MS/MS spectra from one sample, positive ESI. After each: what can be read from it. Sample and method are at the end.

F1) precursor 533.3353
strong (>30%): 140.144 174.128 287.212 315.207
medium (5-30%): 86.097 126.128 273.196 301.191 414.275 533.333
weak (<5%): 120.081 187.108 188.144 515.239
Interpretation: Ranked ion formulas (unconfirmed): C26H50N2O7P+ (95% of fragment height). Fragments with one fitting formula: 174.128 C12H16N+, 140.144 C9H18N+, 126.128 C8H16N+, 86.097 C5H12N+. Elutes at 3.7 min.

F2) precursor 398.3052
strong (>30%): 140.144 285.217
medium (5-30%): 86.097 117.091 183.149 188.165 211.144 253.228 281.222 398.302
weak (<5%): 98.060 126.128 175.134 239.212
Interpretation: Ion C21H40N3O4+, likely [M+H]+ of C21H39N3O4; structure open. Elutes at 3.7 min.
Assigned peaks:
- 86.097: C5H12N+
- 117.091: C6H13O2+
- 140.144: C9H18N+
- 175.134: C9H19O3+
- 183.149: C10H19N2O+
- 188.165: C10H22NO2+
- 211.144: C11H19N2O2+
- 239.212: C14H27N2O+
- 253.228: C15H29N2O+
- 281.222: C16H29N2O2+
- 285.217: C15H29N2O3+
- 398.302: C21H40N3O4+ precursor

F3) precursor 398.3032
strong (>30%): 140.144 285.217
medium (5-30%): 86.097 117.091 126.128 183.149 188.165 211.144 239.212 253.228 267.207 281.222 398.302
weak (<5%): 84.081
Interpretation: Ion C21H40N3O4+, likely [M+H]+ of C21H39N3O4; structure open. Elutes at 3.8 min.
Assigned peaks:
- 86.097: C5H12N+
- 117.091: C6H13O2+
- 126.128: C8H16N+
- 140.144: C9H18N+
- 183.149: C10H19N2O+
- 188.165: C10H22NO2+
- 211.144: C11H19N2O2+
- 239.212: C14H27N2O+
- 253.228: C15H29N2O+
- 267.207: C15H27N2O2+
- 281.222: C16H29N2O2+
- 285.217: C15H29N2O3+
- 398.302: C21H40N3O4+ precursor

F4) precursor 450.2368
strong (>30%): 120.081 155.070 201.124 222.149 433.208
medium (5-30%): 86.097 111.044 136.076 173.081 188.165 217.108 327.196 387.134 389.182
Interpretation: Ion formula C20H36NO10+; adduct and structure open. This scan alone may not settle the call. Elutes at 3.8 min.
Assigned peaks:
- 111.044: C6H7O2+
- 155.070: C8H11O3+
- 173.081: C8H13O4+
- 188.165: C10H22NO2+
- 217.108: C10H17O5+
- 222.149: C13H20NO2+
- 389.182: C18H29O9+
- 433.208: C20H33O10+

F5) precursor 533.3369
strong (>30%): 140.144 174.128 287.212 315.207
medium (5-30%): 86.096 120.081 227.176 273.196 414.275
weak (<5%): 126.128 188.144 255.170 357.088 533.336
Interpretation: Ranked ion formulas (unconfirmed): C33H45N2O4+ (96% of fragment height). Fragments with one fitting formula: 174.128 C12H16N+, 140.144 C9H18N+, 120.081 C8H10N+, 86.096 C5H12N+. Elutes at 3.8 min.

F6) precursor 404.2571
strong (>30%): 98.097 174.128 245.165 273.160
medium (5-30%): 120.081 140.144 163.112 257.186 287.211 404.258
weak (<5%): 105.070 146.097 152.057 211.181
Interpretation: Fragments with one fitting formula: 174.128 C12H16N+, 163.112 C11H15O+, 140.144 C9H18N+, 120.081 C8H10N+, 98.097 C6H12N+. Elutes at 3.8 min.

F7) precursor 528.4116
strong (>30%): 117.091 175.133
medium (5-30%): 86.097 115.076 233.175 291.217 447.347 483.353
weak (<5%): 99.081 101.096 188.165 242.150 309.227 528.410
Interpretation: Ion C26H58NO9+, likely [M+NH4]+ of C26H54O9; structure open. Elutes at 3.9 min.
Assigned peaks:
- 99.081: C6H11O+
- 115.076: C6H11O2+
- 117.091: C6H13O2+
- 175.133: C9H19O3+
- 233.175: C12H25O4+
- 483.353: C24H51O9+
- 528.410: C26H58NO9+ precursor
Structure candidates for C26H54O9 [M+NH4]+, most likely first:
- CCOCC(C)OCC(C)OCC(C)OCC(C)OCC(C)OCC(C)OCC(C)OCC(C)O: 0.24
- CCOC(C)COC(C)COC(C)COC(C)COC(C)COC(C)COC(C)COC(C)CO: 0.15
- something else: 0.61

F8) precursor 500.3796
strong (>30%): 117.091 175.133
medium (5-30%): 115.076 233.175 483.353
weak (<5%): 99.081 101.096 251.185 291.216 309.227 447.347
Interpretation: Likely PPG (8), CC(O)COC(C)COC(C)COC(C)COC(C)COC(C)COC(C)COC(C)CO (C24H50O9, [M+NH4]+). Class: Organooxygen compounds. Elutes at 3.9 min.
Assigned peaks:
- 99.081: C6H11O+
- 115.076: C6H11O2+
- 117.091: C6H13O2+
- 175.133: C9H19O3+
- 233.175: C12H25O4+
- 483.353: C24H51O9+
Structure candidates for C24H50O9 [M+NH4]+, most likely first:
- PPG (8), CC(O)COC(C)COC(C)COC(C)COC(C)COC(C)COC(C)COC(C)CO: 0.77
- OCCCOCCCOCCCOCCCOCCCOCCCOCCCOCCCO: 0.05
- CC(O)COC(C)COC(C)COC(C)COCC(C)OCC(C)OCC(C)OCC(C)O: 0.04
- something else: 0.14

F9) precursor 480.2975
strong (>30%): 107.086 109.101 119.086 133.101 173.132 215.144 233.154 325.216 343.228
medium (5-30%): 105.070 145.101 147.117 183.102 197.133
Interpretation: Best ion formula, uncertain: C26H42NO7+. Elutes at 3.9 min.
Assigned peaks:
- 105.070: C8H9+
- 107.086: C8H11+
- 109.101: C8H13+
- 119.086: C9H11+
- 133.101: C10H13+
- 145.101: C11H13+
- 147.117: C11H15+
- 173.132: C13H17+
- 183.102: C10H15O3+
- 197.133: C15H17+
- 215.144: C15H19O+
- 233.154: C15H21O2+
- 343.228: C22H31O3+

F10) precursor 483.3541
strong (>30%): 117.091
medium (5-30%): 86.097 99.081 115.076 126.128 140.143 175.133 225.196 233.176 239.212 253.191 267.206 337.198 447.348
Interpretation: Best ion formula, uncertain: C24H51O9+. This ion alone may not settle the call. Elutes at 3.9 min.
Assigned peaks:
- 99.081: C6H11O+
- 115.076: C6H11O2+
- 117.091: C6H13O2+
- 175.133: C9H19O3+
- 233.176: C12H25O4+

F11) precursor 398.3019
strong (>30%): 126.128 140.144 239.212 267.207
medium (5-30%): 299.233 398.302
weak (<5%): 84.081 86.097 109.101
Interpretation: Best ion formula, uncertain: C21H40N3O4+. Elutes at 4.0 min.
Assigned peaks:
- 126.128: C8H16N+
- 140.144: C9H18N+
- 239.212: C14H27N2O+
- 267.207: C15H27N2O2+
- 299.233: C16H31N2O3+
- 398.302: C21H40N3O4+ precursor

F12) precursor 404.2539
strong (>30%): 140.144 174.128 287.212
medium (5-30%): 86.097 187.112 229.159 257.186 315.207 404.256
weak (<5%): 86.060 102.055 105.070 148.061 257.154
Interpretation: Ranked ion formulas (unconfirmed): C22H34N3O4+ (100% of fragment height). Fragments with one fitting formula: 174.128 C12H16N+, 140.144 C9H18N+, 86.097 C5H12N+. Elutes at 4.0 min.

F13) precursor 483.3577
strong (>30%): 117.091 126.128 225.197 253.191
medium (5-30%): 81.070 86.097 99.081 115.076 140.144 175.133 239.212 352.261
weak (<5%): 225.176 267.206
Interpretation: Best ion formula, uncertain: C30H47N2O3+. Elutes at 4.0 min.
Assigned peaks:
- 81.070: C6H9+
- 86.097: C5H12N+
- 99.081: C6H11O+
- 115.076: C6H11O2+
- 117.091: C6H13O2+
- 126.128: C8H16N+
- 140.144: C9H18N+
- 175.133: C9H19O3+
- 225.197: C13H25N2O+
- 239.212: C14H27N2O+
- 253.191: C14H25N2O2+
- 267.206: C15H27N2O2+

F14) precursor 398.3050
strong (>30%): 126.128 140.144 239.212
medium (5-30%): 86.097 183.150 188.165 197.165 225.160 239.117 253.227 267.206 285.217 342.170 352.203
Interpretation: Fragments with one fitting formula: 140.144 C9H18N+, 126.128 C8H16N+, 86.097 C5H12N+. Elutes at 4.1 min.

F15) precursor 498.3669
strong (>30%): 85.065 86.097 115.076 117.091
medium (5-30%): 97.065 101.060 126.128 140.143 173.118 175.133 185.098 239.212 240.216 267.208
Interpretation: Best ion formula, uncertain: C24H52NO9+. This scan alone may not settle the call. Elutes at 4.1 min.
Assigned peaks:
- 85.065: C5H9O+
- 97.065: C6H9O+
- 101.060: C5H9O2+
- 115.076: C6H11O2+
- 117.091: C6H13O2+
- 173.118: C9H17O3+
- 175.133: C9H19O3+

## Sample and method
Source: Amycolatopsis
Acquired on: Q-Exactive
Preparation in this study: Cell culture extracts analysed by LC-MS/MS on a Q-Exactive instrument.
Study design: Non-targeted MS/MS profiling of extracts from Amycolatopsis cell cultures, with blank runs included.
Material: cell culture extract
Method: Q-Exactive LC-MS/MS
Dataset: Amycolatopsis Extracts
